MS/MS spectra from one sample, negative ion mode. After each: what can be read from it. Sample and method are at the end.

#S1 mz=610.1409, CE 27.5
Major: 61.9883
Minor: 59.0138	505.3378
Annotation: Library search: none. Formula candidates: C26H28NO16- (score 0.70, explains 70%). By mass alone: 59.0138 C2H3O2-.

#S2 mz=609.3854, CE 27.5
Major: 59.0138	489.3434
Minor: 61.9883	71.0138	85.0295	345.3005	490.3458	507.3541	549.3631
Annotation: Tentative composition C30H57O12-.
Peak formulas, by exact mass: 507.3541 C26H51O9-; 489.3434 C26H49O8-; 85.0295 C4H5O2-; 71.0138 C3H3O2-; 59.0138 C2H3O2-

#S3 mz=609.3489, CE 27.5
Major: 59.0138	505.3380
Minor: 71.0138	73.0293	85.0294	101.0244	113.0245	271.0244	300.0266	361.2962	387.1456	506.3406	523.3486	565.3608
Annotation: Ion C29H53O13-, likely [M-H]- of C29H54O13; structure open.
Peak formulas, by exact mass: 565.3608 C28H53O11- (loss of CO2); 523.3486 C26H51O10- (loss of C3H2O3); 505.3380 C26H49O9-; 361.2962 C20H41O5-; 113.0245 C5H5O3-; 101.0244 C4H5O3-; 85.0294 C4H5O2-; 73.0293 C3H5O2-; 71.0138 C3H3O2-; 59.0138 C2H3O2-

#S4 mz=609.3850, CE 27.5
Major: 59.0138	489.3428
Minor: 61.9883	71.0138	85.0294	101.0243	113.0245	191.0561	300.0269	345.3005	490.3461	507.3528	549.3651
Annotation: Tentative composition C30H57O12-.
Peak formulas, by exact mass: 549.3651 C28H53O10- (loss of C2H4O2); 191.0561 C7H11O6-; 113.0245 C5H5O3-; 101.0243 C4H5O3-; 85.0294 C4H5O2-; 71.0138 C3H3O2-; 59.0138 C2H3O2-

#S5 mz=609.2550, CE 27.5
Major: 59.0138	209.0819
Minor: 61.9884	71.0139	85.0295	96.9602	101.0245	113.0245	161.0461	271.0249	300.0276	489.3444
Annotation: Tentative composition C30H41O13-.
Peak formulas, by exact mass: 209.0819 C11H13O4-; 161.0461 C6H9O5-; 113.0245 C5H5O3-; 101.0245 C4H5O3-; 85.0295 C4H5O2-; 71.0139 C3H3O2-; 59.0138 C2H3O2-

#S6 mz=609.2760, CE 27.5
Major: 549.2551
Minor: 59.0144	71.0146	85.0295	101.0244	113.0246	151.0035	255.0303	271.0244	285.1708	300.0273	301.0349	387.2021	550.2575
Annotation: Tentative composition C27H45O15-.
Peak formulas, by exact mass: 549.2551 C25H41O13- (loss of C2H4O2); 387.2021 C19H31O8-; 300.0273 C15H8O7-•; 285.1708 C15H25O5-; 113.0246 C5H5O3-; 101.0244 C4H5O3-; 85.0295 C4H5O2-; 71.0146 C3H3O2-; 59.0144 C2H3O2-

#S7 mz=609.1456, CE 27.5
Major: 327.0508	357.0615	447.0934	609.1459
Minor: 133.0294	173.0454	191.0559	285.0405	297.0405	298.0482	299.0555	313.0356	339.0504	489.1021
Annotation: [M-H]- of C27H30O16; a weak lead is Orientin 7-glucoside, O=c1cc(-c2ccc(O)c(O)c2)oc2c(C3OC(CO)C(O)C(O)C3O)c(OC3OC(CO)C(O)C(O)C3O)cc(O)c12 or something close to it.
Peak formulas, by exact mass: 609.1459 C27H29O16- (precursor); 447.0934 C21H19O11-; 357.0615 C18H13O8-; 327.0508 C17H11O7-; 313.0356 C16H9O7-; 298.0482 C16H10O6-•; 297.0405 C16H9O6-; 285.0405 C15H9O6-; 191.0559 C7H11O6-; 173.0454 C7H9O5-; 133.0294 C8H5O2-

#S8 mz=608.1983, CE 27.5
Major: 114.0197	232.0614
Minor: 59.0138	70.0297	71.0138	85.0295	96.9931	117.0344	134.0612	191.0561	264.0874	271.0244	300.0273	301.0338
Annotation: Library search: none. Formula: undetermined. By mass alone: 114.0197 C4H4NO3-, 85.0295 C4H5O2-, 71.0138 C3H3O2-, 70.0297 C3H4NO-, 59.0138 C2H3O2-.

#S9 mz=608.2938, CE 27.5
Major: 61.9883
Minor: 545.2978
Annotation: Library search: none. Formula: undetermined.

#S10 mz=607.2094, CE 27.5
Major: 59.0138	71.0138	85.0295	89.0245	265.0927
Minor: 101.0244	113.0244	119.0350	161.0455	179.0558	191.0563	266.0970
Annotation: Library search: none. Formula candidates: C35H31N2O8- (score 0.15, explains 91%). By mass alone: 113.0244 C5H5O3-, 101.0244 C4H5O3-, 89.0245 C3H5O3-, 85.0295 C4H5O2-, 71.0138 C3H3O2-, 59.0138 C2H3O2-. Commonly read as 89.0245 (lactate), though other structures fit.

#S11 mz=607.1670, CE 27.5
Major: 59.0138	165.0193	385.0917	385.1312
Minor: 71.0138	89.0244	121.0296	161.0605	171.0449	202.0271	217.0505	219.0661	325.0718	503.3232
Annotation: Ion C28H31O15-, likely [M+CH3COO]- of C26H28O13; structure open.
Peak formulas, by exact mass: 385.1312 C21H21O7-; 325.0718 C18H13O6-; 219.0661 C12H11O4-; 217.0505 C12H9O4-; 171.0449 C11H7O2-; 165.0193 C8H5O4-; 161.0605 C10H9O2-; 121.0296 C7H5O2-; 89.0244 C3H5O3-; 71.0138 C3H3O2-; 59.0138 C2H3O2-

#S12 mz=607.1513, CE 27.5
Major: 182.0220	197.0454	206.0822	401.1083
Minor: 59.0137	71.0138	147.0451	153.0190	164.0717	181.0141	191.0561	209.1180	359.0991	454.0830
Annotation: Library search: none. Formula: undetermined. By mass alone: 71.0138 C3H3O2-, 59.0137 C2H3O2-.

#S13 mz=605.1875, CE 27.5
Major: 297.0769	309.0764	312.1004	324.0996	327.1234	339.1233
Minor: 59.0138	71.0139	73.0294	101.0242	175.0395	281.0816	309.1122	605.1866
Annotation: Ion C29H33O14-, likely [M-H]- of C29H34O14; structure open.

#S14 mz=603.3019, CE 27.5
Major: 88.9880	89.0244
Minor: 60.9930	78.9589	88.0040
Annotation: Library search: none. Formula candidates: C34H43N4O4S- (score 0.20, explains 83%). By mass alone: 89.0244 C3H5O3-. Commonly read as 89.0244 (lactate), though other structures fit.

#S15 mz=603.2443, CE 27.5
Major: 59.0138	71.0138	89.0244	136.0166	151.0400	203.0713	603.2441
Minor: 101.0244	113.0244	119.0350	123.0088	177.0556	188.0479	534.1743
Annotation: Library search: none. Formula candidates: C31H39O12- (score 0.82, explains 91%). Under C31H39O12-: assigned ions: 203.0713 C12H11O3-, 177.0556 C10H9O3-, 151.0400 C8H7O3-, 119.0350 C4H7O4-, 113.0244 C5H5O3-, 101.0244 C4H5O3-, 89.0244 C3H5O3-, 71.0138 C3H3O2-, 59.0138 C2H3O2-.

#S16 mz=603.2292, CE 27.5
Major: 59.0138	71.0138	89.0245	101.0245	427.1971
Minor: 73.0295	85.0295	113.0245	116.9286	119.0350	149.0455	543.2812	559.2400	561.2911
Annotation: Ion C27H39O15-, likely [M-H]- of C27H40O15; structure open.
Peak formulas, by exact mass: 559.2400 C26H39O13- (loss of CO2); 427.1971 C21H31O9-; 149.0455 C5H9O5-; 119.0350 C4H7O4-; 113.0245 C5H5O3-; 101.0245 C4H5O3-; 89.0245 C3H5O3-; 85.0295 C4H5O2-; 73.0295 C3H5O2-; 71.0138 C3H3O2-; 59.0138 C2H3O2-

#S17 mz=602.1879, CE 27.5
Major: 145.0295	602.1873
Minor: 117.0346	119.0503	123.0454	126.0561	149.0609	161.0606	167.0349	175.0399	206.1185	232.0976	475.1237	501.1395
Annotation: Ion C29H32NO13-, likely [M-H]- of C29H33NO13; structure open.
Peak formulas, by exact mass: 602.1873 C29H32NO13- (precursor); 232.0976 C13H14NO3-; 206.1185 C12H16NO2-; 175.0399 C10H7O3-; 167.0349 C8H7O4-; 161.0606 C10H9O2-; 149.0609 C9H9O2-; 145.0295 C9H5O2-; 126.0561 C6H8NO2-; 123.0454 C7H7O2-; 119.0503 C8H7O-; 117.0346 C8H5O-
Chance of each structure for C29H33NO13 [M-H]-: N#CC(OC1OC(COC2OC(COC(=O)C=Cc3ccc(O)cc3)C(O)C(O)C2O)C(O)C(O)C1O)c1ccccc1 (0.19); something else (0.81)

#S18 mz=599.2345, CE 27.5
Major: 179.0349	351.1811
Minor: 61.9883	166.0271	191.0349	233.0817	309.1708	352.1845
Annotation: Tentative composition C28H39O14-.
Peak formulas, by exact mass: 351.1811 C19H27O6-; 309.1708 C17H25O5-; 233.0817 C13H13O4-; 191.0349 C10H7O4-; 179.0349 C9H7O4-; 166.0271 C8H6O4-•

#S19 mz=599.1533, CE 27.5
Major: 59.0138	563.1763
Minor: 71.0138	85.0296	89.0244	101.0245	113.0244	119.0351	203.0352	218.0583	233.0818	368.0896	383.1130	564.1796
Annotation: Tentative composition C27H32ClO13-.

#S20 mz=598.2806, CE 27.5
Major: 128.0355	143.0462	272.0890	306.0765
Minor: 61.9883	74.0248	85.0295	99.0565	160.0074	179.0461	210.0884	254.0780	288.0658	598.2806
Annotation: Tentative composition C28H44N3O9S-. Class: Carboxylic acids and derivatives.
Peak formulas, by exact mass: 598.2806 C28H44N3O9S- (precursor); 306.0765 C10H16N3O6S-; 288.0658 C10H14N3O5S-; 272.0890 C10H14N3O6-; 210.0884 C9H12N3O3-; 179.0461 C8H7N2O3-; 160.0074 C5H6NO3S-; 143.0462 C5H7N2O3-; 128.0355 C5H6NO3-; 99.0565 C4H7N2O-; 85.0295 C4H5O2-; 74.0248 C2H4NO2-

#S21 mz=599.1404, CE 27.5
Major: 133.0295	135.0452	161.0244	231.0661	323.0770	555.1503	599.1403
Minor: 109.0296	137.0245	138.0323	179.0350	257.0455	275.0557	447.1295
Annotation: Ion C29H27O14-, likely [M-H]- of C29H28O14; structure open.
Peak formulas, by exact mass: 599.1403 C29H27O14- (precursor); 555.1503 C28H27O12- (loss of CO2); 447.1295 C22H23O10-; 323.0770 C15H15O8-; 257.0455 C14H9O5-; 231.0661 C13H11O4-; 179.0350 C9H7O4-; 161.0244 C9H5O3-; 138.0323 C7H6O3-•; 137.0245 C7H5O3-; 135.0452 C8H7O2-; 133.0295 C8H5O2-; 109.0296 C6H5O2-

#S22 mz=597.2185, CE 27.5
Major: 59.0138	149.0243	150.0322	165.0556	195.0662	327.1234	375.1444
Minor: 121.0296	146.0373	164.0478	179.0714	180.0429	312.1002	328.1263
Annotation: The ion is C28H37O14-. Class: Lignan glycosides.
Peak formulas, by exact mass: 312.1002 C18H16O5-•; 195.0662 C10H11O4-; 179.0714 C10H11O3-; 165.0556 C9H9O3-; 164.0478 C9H8O3-•; 150.0322 C8H6O3-•; 149.0243 C8H5O3-; 121.0296 C7H5O2-; 59.0138 C2H3O2-

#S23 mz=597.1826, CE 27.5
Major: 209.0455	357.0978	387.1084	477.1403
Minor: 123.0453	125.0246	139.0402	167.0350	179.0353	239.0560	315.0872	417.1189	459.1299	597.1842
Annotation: Tentatively Phloretin + C-Hex, C-Hex, O=C(CCc1ccc(O)cc1)c1c(O)c(C2OC(CO)C(O)C(O)C2O)c(O)c(C2OC(CO)C(O)C(O)C2O)c1O (C27H34O15, [M-H]-).
Peak formulas, by exact mass: 597.1842 C27H33O15- (precursor); 477.1403 C23H25O11-; 459.1299 C23H23O10-; 417.1189 C21H21O9-; 387.1084 C20H19O8-; 357.0978 C19H17O7-; 315.0872 C17H15O6-; 239.0560 C11H11O6-; 209.0455 C10H9O5-; 179.0353 C9H7O4-; 167.0350 C8H7O4-; 139.0402 C7H7O3-; 125.0246 C6H5O3-; 123.0453 C7H7O2-
Chance of each structure for C27H34O15 [M-H]-: Phloretin + C-Hex, C-Hex, O=C(CCc1ccc(O)cc1)c1c(O)c(C2OC(CO)C(O)C(O)C2O)c(O)c(C2OC(CO)C(O)C(O)C2O)c1O (0.53); something else (0.47)

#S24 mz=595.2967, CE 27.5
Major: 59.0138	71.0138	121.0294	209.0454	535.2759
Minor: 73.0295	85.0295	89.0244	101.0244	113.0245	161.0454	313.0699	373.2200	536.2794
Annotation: Tentative composition C27H47O14-.
Peak formulas, by exact mass: 535.2759 C25H43O12- (loss of C2H4O2); 209.0454 C10H9O5-; 161.0454 C6H9O5-; 121.0294 C7H5O2-; 113.0245 C5H5O3-; 101.0244 C4H5O3-; 89.0244 C3H5O3-; 85.0295 C4H5O2-; 73.0295 C3H5O2-; 71.0138 C3H3O2-; 59.0138 C2H3O2-

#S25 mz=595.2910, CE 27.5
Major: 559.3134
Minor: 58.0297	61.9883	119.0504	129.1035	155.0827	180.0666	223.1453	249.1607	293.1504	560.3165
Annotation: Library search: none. Formula: undetermined. By mass alone: 155.0827 C7H11N2O2-, 129.1035 C6H13N2O-.

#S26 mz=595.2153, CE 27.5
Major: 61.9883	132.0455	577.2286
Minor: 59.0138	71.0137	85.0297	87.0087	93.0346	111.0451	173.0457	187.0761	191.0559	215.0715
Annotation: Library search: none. Formula candidates: C27H35N2O13- (score 0.63, explains 80%). Under C27H35N2O13-: assigned ions: 215.0715 C13H11O3-, 191.0559 C7H11O6-, 187.0761 C12H11O2-, 173.0457 C7H9O5-, 132.0455 C8H6NO-, 111.0451 C6H7O2-, 93.0346 C6H5O-, 87.0087 C3H3O3-, 85.0297 C4H5O2-, 71.0137 C3H3O2-, 59.0138 C2H3O2-.

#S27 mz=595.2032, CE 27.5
Major: 59.0138	71.0138	89.0244	337.1078
Minor: 85.0295	101.0244	113.0245	119.0352	179.0560	191.0564	285.0404	287.0475	321.0764	322.0845
Annotation: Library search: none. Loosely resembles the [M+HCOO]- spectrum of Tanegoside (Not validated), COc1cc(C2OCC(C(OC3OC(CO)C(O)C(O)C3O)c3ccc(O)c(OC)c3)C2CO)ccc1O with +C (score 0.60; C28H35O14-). Formula: undetermined. By mass alone: 119.0352 C4H7O4-, 113.0245 C5H5O3-, 101.0244 C4H5O3-, 89.0244 C3H5O3-, 85.0295 C4H5O2-, 71.0138 C3H3O2-, 59.0138 C2H3O2-. Commonly read as 89.0244 (lactate), though other structures fit.

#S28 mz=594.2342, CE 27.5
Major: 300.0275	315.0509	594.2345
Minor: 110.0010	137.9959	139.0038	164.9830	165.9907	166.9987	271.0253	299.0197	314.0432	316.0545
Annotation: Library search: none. Formula candidates: C32H36NO10- (score 0.70, explains 94%). If right, neutral C32H37NO10, [M-H]-.

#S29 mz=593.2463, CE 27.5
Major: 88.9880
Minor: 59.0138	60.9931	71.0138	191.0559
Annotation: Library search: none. Formula candidates: C27H37N4O11- (score 0.08, explains 100%). By mass alone: 71.0138 C3H3O2-, 59.0138 C2H3O2-.

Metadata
Species named by the depositors: Zanthoxylum armatum
Instrument: Q Exactive
Dataset: Reference metabolome of Zanthoxylum armatum, several tissues, redundant spectra removed
